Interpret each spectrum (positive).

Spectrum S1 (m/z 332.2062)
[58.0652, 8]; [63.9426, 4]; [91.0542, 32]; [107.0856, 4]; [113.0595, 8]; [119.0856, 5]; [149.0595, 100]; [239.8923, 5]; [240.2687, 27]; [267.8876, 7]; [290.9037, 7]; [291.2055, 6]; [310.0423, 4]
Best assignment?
Tentative composition C16H30NO6+. This spectrum alone may not be enough to confirm it. RT 595 s.
Peaks:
  58.0652: C3H8N+
  91.0542: C7H7+
  107.0856: C8H11+
  113.0595: C6H9O2+
  119.0856: C9H11+
  149.0595: C9H9O2+

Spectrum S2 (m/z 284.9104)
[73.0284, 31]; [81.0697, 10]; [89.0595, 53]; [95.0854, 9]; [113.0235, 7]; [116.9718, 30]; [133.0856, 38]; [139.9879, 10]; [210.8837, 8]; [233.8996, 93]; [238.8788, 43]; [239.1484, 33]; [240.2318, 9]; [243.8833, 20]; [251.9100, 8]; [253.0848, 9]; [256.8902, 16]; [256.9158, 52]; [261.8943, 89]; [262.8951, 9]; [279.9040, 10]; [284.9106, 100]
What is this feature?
Reads as inorganic or metal-containing ion. RT 604 s.

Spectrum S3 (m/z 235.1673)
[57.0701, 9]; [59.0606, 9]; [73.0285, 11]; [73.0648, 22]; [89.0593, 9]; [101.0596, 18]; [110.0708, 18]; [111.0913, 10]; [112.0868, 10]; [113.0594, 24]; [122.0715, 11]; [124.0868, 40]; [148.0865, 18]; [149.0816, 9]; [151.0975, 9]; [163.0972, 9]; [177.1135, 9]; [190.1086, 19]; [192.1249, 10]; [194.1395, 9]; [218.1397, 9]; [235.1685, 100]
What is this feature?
Mass differences fit NH3 to 218.1397, C2H7N to 190.1086. By mass alone: 151.0975 C7H11N4+, 149.0816 C7H9N4+, 148.0865 C8H10N3+, 124.0868 C6H10N3+, 122.0715 C6H8N3+, 113.0594 C6H9O2+, 112.0868 C5H10N3+, 110.0708 C5H8N3+, 101.0596 C5H9O2+, 89.0593 C4H9O2+, 73.0648 C4H9O+, 73.0285 C3H5O2+, 59.0606 C2H7N2+, 57.0701 C4H9+. Possible markers: 110.0708 (histidine immonium), 89.0593 (polyethylene glycol unit). No formula scored well. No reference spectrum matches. RT 597 s.

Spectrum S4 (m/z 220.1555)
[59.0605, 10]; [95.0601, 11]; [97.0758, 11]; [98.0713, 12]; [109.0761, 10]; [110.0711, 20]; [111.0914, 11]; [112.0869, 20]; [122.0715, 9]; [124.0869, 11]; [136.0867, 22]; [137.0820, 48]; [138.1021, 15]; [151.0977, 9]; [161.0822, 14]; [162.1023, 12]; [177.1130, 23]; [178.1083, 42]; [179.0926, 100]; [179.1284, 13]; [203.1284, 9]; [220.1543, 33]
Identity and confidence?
Tentative composition C11H18N5+. RT 609 s.
Peaks:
  59.0605: C2H7N2+
  95.0601: C5H7N2+
  97.0758: C5H9N2+
  98.0713: C4H8N3+
  109.0761: C6H9N2+
  110.0711: C5H8N3+
  111.0914: C6H11N2+
  112.0869: C5H10N3+
  122.0715: C6H8N3+
  124.0869: C6H10N3+
  136.0867: C7H10N3+
  137.0820: C6H9N4+
  138.1021: C7H12N3+
  151.0977: C7H11N4+
  161.0822: C8H9N4+
  162.1023: C9H12N3+
  178.1083: C8H12N5+
  179.1284: C9H15N4+
  203.1284: C11H15N4+
  220.1543: C11H18N5+ precursor

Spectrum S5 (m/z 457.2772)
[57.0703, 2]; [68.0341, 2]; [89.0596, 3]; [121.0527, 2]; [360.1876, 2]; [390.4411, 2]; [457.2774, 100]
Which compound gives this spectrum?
Ion formula C22H42NaO8+; adduct and structure open. This ion alone may not settle the call. RT 609 s.

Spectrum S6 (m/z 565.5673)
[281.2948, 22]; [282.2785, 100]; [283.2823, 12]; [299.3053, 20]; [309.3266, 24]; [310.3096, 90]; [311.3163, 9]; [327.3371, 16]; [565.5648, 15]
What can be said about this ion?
[M+H]+ of C36H72N2O2; probably N-[2-(hexadecanoylamino)ethyl]octadecanamide, CCCCCCCCCCCCCCCCCC(=O)NCCNC(=O)CCCCCCCCCCCCCCC or a near isomer. Class: Fatty Acyls. RT 599 s.
Peaks:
  281.2948: C18H37N2+
  282.2785: C18H36NO+
  299.3053: C18H39N2O+
  309.3266: C20H41N2+
  310.3096: C20H40NO+
  327.3371: C20H43N2O+
  565.5648: C36H73N2O2+ precursor
Ranked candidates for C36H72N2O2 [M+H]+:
  0.73 N-[2-(hexadecanoylamino)ethyl]octadecanamide, CCCCCCCCCCCCCCCCCC(=O)NCCNC(=O)CCCCCCCCCCCCCCC
  0.27 none of these

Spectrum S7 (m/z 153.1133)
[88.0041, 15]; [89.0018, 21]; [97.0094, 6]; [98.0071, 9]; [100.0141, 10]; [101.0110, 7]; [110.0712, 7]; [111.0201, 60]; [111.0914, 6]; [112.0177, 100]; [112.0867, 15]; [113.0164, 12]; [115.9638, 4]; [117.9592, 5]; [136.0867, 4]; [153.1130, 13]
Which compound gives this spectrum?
Ion formula C7H13N4+; adduct and structure open. A better scan would help confirm this. Much of the strong signal is not assigned to this ion. RT 601 s.

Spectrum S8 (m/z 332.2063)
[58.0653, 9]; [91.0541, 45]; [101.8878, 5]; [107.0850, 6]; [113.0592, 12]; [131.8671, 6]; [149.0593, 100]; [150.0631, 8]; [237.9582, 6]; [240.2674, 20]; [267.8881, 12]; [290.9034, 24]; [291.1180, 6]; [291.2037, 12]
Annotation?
Tentative composition C16H30NO6+. This spectrum alone may not be enough to confirm it. RT 606 s.
Peaks:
  58.0653: C3H8N+
  91.0541: C7H7+
  107.0850: C8H11+
  113.0592: C6H9O2+
  149.0593: C9H9O2+

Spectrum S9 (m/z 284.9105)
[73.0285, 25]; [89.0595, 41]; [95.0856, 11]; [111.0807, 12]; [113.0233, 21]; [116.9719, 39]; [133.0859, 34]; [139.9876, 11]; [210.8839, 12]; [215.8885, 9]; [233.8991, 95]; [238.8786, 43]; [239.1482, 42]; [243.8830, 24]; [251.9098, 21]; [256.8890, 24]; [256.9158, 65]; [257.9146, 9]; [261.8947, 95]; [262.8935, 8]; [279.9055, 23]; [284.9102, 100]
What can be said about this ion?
Reads as inorganic or metal-containing ion. RT 593 s.

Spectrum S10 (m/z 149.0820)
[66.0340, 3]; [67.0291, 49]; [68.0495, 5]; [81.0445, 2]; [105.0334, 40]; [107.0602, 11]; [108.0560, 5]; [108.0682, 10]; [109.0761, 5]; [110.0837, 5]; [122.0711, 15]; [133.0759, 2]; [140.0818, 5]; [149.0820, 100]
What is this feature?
Likely formula C7H8N4 ([M+H]+, ion C7H9N4+). RT 592 s.
Peaks:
  66.0340: C4H4N+
  67.0291: C3H3N2+
  68.0495: C4H6N+
  81.0445: C4H5N2+
  107.0602: C6H7N2+
  108.0560: C5H6N3+
  108.0682: C6H8N2+•
  109.0761: C6H9N2+
  122.0711: C6H8N3+
  149.0820: C7H9N4+ precursor
Ranked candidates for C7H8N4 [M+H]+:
  0.09 (4,6-Dimethylpyrimidin-2-yl)cyanamide, Cc1cc(C)nc(NC#N)n1
  0.09 (2,6-dimethylpyrimidin-4-yl)cyanamide, Cc1cc(NC#N)nc(C)n1
  0.06 5,7-dimethyl-[1,2,4]triazolo[1,5-a]pyrimidine, Cc1cc(C)n2ncnc2n1
  0.76 none of these

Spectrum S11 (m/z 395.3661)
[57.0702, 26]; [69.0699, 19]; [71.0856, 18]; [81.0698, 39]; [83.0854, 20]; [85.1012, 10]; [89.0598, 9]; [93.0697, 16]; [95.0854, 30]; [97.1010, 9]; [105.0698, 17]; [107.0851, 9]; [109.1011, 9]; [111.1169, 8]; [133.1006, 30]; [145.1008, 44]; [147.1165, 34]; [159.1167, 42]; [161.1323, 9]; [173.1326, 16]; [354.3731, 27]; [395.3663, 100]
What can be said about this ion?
Likely formula C29H50O2 ([M+H-2H2O]+, ion C29H47+). Class: Steroids and steroid derivatives. RT 612 s.
Peaks:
  57.0702: C4H9+
  69.0699: C5H9+
  71.0856: C5H11+
  81.0698: C6H9+
  83.0854: C6H11+
  85.1012: C6H13+
  93.0697: C7H9+
  95.0854: C7H11+
  97.1010: C7H13+
  105.0698: C8H9+
  107.0851: C8H11+
  109.1011: C8H13+
  111.1169: C8H15+
  133.1006: C10H13+
  145.1008: C11H13+
  147.1165: C11H15+
  159.1167: C12H15+
  161.1323: C12H17+
  173.1326: C13H17+
  395.3663: C29H47+ precursor

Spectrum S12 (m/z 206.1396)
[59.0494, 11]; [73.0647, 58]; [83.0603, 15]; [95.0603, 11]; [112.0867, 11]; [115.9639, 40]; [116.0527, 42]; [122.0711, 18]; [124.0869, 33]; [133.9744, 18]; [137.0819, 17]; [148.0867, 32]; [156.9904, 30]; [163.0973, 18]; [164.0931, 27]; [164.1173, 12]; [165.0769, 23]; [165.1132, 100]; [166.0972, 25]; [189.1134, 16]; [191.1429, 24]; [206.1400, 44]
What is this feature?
Tentative composition C10H16N5+. A better scan would help confirm this. RT 606 s.
Peaks:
  83.0603: C4H7N2+
  95.0603: C5H7N2+
  112.0867: C5H10N3+
  122.0711: C6H8N3+
  124.0869: C6H10N3+
  137.0819: C6H9N4+
  148.0867: C8H10N3+
  163.0973: C8H11N4+
  164.0931: C7H10N5+
  164.1173: C9H14N3+
  165.1132: C8H13N4+
  189.1134: C10H13N4+
  206.1400: C10H16N5+ precursor

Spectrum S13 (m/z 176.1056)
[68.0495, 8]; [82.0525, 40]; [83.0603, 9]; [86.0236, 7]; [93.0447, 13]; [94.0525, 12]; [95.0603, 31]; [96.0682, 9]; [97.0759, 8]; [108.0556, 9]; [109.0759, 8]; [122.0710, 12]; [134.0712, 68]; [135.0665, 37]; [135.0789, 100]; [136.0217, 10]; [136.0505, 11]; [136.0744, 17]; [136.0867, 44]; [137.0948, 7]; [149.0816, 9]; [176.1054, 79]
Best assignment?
By mass alone: 149.0816 C7H9N4+, 136.0867 C7H10N3+, 135.0665 C6H7N4+, 134.0712 C7H8N3+, 122.0710 C6H8N3+, 109.0759 C6H9N2+, 108.0556 C5H6N3+, 68.0495 C4H6N+. No formula scored well. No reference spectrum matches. RT 603 s.

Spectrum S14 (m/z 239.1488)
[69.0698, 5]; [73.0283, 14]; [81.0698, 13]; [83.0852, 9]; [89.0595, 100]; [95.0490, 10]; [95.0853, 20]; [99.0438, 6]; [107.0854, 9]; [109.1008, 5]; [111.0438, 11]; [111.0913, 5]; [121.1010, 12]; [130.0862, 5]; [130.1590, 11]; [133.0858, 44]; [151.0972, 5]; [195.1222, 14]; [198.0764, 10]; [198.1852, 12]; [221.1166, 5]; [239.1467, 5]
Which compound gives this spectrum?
[M+H]+ of C10H22O6; best candidate, uncertain: pentaethylene glycol, OCCOCCOCCOCCOCCO. RT 612 s.
Peaks:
  69.0698: C5H9+
  73.0283: C3H5O2+
  81.0698: C6H9+
  83.0852: C6H11+
  89.0595: C4H9O2+
  95.0490: C6H7O+
  95.0853: C7H11+
  99.0438: C5H7O2+
  107.0854: C8H11+
  109.1008: C8H13+
  111.0438: C6H7O2+
  133.0858: C6H13O3+
  151.0972: C6H15O4+
  195.1222: C8H19O5+
  239.1467: C10H23O6+ precursor
Ranked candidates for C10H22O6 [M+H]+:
  0.56 pentaethylene glycol, OCCOCCOCCOCCOCCO
  0.44 none of these

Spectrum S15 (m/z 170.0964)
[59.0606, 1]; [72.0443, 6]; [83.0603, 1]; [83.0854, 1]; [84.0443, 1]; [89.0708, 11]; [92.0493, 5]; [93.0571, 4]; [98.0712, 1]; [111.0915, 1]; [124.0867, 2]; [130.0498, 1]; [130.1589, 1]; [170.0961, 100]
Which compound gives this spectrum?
Tentative composition C12H12N+. Possibly formed in the source. RT 593 s.

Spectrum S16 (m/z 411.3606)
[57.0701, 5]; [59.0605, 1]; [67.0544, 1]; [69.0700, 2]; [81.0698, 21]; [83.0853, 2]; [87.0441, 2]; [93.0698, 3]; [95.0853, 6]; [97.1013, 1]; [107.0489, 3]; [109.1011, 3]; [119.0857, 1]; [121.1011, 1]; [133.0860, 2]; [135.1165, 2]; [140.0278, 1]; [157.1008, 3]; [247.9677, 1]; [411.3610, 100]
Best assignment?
Likely formula C29H46O ([M+H]+, ion C29H47O+). Class: Steroids and steroid derivatives. RT 607 s.
Peaks:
  57.0701: C4H9+
  67.0544: C5H7+
  69.0700: C5H9+
  81.0698: C6H9+
  83.0853: C6H11+
  93.0698: C7H9+
  95.0853: C7H11+
  97.1013: C7H13+
  107.0489: C7H7O+
  109.1011: C8H13+
  119.0857: C9H11+
  135.1165: C10H15+
  157.1008: C12H13+
  411.3610: C29H47O+ precursor
Ranked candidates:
  0.32 Stigmasta-3,5-dien-7-one, CCC(CCC(C)C1CCC2C3C(=O)C=C4C=CCCC4(C)C3CCC12C)C(C)C as [M+H]+
  0.06 CCC(CCC(C)C1CCC2C3C(=O)C=C4CC(O)CCC4(C)C3CCC12C)C(C)C as [M+H-H2O]+
  0.04 Stigmasta-4,6-dien-3-one, CCC(CCC(C)C1CCC2C3C=CC4=CC(=O)CCC4(C)C3CCC12C)C(C)C as [M+H]+
  0.58 none of these

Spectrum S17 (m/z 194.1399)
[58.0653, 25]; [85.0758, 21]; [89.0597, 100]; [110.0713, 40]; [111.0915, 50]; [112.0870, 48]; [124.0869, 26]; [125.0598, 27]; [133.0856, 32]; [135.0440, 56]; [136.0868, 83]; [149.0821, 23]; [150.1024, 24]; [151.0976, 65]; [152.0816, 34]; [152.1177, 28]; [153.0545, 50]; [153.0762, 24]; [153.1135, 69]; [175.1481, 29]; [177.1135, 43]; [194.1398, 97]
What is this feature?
Tentative composition C9H16N5+. RT 597 s.
Peaks:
  58.0653: C3H8N+
  85.0758: C4H9N2+
  110.0713: C5H8N3+
  111.0915: C6H11N2+
  112.0870: C5H10N3+
  124.0869: C6H10N3+
  136.0868: C7H10N3+
  149.0821: C7H9N4+
  150.1024: C8H12N3+
  151.0976: C7H11N4+
  152.1177: C8H14N3+
  153.1135: C7H13N4+
  194.1398: C9H16N5+ precursor

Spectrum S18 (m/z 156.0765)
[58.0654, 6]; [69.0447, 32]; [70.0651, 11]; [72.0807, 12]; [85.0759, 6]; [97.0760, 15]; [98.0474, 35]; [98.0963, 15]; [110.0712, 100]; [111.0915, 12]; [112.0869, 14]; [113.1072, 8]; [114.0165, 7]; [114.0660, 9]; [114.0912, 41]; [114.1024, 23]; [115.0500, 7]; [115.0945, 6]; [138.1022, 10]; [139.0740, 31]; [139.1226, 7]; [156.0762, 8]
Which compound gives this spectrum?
[M+H]+ of C6H9N3O2; best candidate, uncertain: histidine, NC(Cc1c[nH]cn1)C(=O)O. RT 607 s.
Peaks:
  58.0654: C3H8N+
  69.0447: C3H5N2+
  70.0651: C4H8N+
  72.0807: C4H10N+
  85.0759: C4H9N2+
  97.0760: C5H9N2+
  110.0712: C5H8N3+
  112.0869: C5H10N3+
  114.0660: C4H8N3O+
  115.0500: C4H7N2O2+
  139.0740: C6H9N3O+•
  156.0762: C6H10N3O2+ precursor
Ranked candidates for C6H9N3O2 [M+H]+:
  0.56 histidine, NC(Cc1c[nH]cn1)C(=O)O
  0.44 none of these

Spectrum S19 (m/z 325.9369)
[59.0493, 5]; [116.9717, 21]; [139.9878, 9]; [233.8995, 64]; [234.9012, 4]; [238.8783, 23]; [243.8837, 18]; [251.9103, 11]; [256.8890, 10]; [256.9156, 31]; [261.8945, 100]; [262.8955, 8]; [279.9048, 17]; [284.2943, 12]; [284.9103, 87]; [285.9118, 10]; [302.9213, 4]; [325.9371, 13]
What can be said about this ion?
Reads as inorganic or metal-containing ion. RT 605 s.

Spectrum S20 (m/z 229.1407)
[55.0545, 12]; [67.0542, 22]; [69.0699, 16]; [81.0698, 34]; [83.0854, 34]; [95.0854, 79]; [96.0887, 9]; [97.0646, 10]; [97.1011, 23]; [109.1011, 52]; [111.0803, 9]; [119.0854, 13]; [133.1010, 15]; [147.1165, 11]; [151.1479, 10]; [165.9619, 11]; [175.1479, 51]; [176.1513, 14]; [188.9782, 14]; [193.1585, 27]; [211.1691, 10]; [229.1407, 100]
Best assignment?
No formula scored well. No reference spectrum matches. RT 605 s.

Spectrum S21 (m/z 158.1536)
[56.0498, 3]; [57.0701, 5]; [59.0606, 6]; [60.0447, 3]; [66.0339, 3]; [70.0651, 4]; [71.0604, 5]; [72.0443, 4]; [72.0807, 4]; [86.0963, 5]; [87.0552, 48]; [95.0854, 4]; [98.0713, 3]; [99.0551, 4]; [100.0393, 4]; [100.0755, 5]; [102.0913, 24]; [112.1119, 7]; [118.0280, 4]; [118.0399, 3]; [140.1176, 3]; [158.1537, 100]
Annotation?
Likely formula C9H19NO ([M+H]+, ion C9H20NO+). RT 599 s.

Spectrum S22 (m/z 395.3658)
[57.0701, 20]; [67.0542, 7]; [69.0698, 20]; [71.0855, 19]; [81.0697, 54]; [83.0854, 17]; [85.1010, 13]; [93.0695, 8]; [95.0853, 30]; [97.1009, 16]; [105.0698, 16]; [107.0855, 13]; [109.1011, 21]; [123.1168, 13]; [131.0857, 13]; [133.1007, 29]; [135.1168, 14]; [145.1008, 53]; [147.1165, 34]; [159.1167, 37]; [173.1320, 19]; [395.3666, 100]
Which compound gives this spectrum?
Likely formula C29H50O2 ([M+H-2H2O]+, ion C29H47+). Class: Steroids and steroid derivatives. RT 601 s.
Peaks:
  57.0701: C4H9+
  67.0542: C5H7+
  69.0698: C5H9+
  71.0855: C5H11+
  81.0697: C6H9+
  83.0854: C6H11+
  85.1010: C6H13+
  93.0695: C7H9+
  95.0853: C7H11+
  97.1009: C7H13+
  105.0698: C8H9+
  107.0855: C8H11+
  109.1011: C8H13+
  123.1168: C9H15+
  131.0857: C10H11+
  133.1007: C10H13+
  135.1168: C10H15+
  145.1008: C11H13+
  147.1165: C11H15+
  159.1167: C12H15+
  173.1320: C13H17+
  395.3666: C29H47+ precursor

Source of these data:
Source given for the study: built environment
Instrument: Q Exactive
Preparation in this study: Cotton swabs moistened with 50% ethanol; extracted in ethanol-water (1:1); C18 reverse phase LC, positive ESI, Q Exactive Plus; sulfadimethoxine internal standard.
Method: C18 positive ESI Q Exactive Plus
Extract: 50% ethanol
Dataset: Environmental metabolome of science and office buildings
